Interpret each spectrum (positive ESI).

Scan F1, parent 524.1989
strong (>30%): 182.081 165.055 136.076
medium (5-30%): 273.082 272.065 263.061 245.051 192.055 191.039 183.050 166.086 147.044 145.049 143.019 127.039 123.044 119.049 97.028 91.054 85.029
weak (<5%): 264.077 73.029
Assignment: Small ions: 136.076 C8H10NO+, 127.039 C6H7O3+, 123.044 C7H7O2+, 97.028 C5H5O2+, 91.054 C7H7+, 85.029 C4H5O2+. Commonly read as 136.076 (tyrosine immonium), though other structures fit. It comes off at 75 s.

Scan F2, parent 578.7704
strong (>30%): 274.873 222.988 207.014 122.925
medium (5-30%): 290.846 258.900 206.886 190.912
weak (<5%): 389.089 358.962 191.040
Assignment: Reads as inorganic or metal-containing ion. Confidence 0.80. It comes off at 63 s.

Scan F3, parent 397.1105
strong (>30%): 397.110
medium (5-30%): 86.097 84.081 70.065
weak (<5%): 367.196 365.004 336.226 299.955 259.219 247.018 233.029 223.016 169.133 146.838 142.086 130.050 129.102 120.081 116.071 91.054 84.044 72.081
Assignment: Small ions: 169.133 C9H17N2O+, 142.086 C7H12NO2+, 130.050 C5H8NO3+, 129.102 C6H13N2O+, 120.081 C8H10N+, 116.071 C5H10NO2+, 91.054 C7H7+, 86.097 C5H12N+, 84.081 C5H10N+, 84.044 C4H6NO+, 72.081 C4H10N+, 70.065 C4H8N+. Commonly read as 120.081 (phenylalanine immonium), 86.097 (leucine or isoleucine immonium), 84.081 (lysine or pipecolate immonium), though other structures fit. Formula candidates: C14H17N6O8+ (score 0.29, explains 80%). It comes off at 463 s.

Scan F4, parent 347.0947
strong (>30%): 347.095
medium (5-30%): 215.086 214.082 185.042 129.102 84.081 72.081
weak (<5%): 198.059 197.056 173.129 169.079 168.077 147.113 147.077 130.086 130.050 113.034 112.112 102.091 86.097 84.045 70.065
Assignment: Neutral losses: C6H10O5 to 185.042. Small ions: 168.077 C7H10N3O2+, 147.077 C5H11N2O3+, 130.086 C6H12NO2+, 130.050 C5H8NO3+, 129.102 C6H13N2O+, 113.034 C4H5N2O2+, 112.112 C7H14N+, 102.091 C5H12NO+, 86.097 C5H12N+, 84.081 C5H10N+, 84.045 C4H6NO+, 72.081 C4H10N+, 70.065 C4H8N+. Commonly read as 86.097 (leucine or isoleucine immonium), 84.081 (lysine or pipecolate immonium), 84.045 (glutamate or glutamine fragment), though other structures fit. Formula candidates: C10H15N6O8+ (score 0.16, explains 93%). It comes off at 72 s.

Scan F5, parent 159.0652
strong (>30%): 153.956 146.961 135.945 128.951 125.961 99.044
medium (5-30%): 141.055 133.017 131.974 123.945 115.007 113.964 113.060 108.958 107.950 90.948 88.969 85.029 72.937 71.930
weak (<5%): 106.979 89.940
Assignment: Ion formula probably C7H11O4+. Some main peaks are unassigned, so the spectrum may be mixed. It comes off at 335 s.

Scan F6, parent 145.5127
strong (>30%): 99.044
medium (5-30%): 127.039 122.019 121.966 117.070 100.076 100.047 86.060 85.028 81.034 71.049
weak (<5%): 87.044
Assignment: No annotation. It comes off at 303 s.

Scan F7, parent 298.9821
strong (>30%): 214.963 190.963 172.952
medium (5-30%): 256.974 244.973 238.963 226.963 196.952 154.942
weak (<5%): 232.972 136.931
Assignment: Reads as inorganic or metal-containing ion. Confidence 0.80. It comes off at 269 s.

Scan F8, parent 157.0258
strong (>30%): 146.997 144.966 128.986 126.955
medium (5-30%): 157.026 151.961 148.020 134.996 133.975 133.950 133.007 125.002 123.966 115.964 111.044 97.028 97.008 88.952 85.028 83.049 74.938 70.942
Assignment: Small ions: 85.028 C4H5O2+. It comes off at 138 s.

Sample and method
Organism or sample type: Solanum lycopersicum
MS platform: Q Exactive
Preparation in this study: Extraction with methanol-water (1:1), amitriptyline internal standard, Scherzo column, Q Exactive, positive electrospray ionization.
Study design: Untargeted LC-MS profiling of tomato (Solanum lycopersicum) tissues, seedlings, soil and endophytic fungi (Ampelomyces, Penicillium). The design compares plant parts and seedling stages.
Run details: material: Seedling; time: 3 days post planting; method: Scherzo column, positive ESI, Q Exactive; extract: methanol-water (1:1)
Study: Tomato Endophyte Positive Mode
